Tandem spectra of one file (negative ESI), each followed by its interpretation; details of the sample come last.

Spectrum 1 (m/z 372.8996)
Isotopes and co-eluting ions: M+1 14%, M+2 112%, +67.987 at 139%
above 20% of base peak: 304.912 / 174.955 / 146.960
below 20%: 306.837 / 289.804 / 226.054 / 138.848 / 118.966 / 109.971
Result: Reads as inorganic or metal-containing ion. Estimated probability 0.80. Observed at 13.7 min. Energy setting: 35.

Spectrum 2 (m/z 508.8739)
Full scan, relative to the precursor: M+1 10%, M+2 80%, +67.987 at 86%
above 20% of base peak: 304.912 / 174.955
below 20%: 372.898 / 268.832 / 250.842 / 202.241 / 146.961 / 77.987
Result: Reads as inorganic or metal-containing ion. Estimated probability 0.80. Observed at 13.7 min. Energy setting: 35.

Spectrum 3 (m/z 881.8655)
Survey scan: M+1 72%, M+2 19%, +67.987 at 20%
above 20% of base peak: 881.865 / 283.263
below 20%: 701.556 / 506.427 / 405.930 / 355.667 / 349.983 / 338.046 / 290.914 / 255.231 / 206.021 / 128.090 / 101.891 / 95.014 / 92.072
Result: Formula: undetermined. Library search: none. Observed at 13.7 min. Energy setting: 35.

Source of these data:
Organism: Homo sapiens
Instrument: Obitrap ID-X Tribrid
Material: tibial bone
Decomposition stage: Skeletonised
Method: HILIC, negative ESI, metabolomics
Clinical group: deceased body donor
Time: 219 days post-mortem
Title: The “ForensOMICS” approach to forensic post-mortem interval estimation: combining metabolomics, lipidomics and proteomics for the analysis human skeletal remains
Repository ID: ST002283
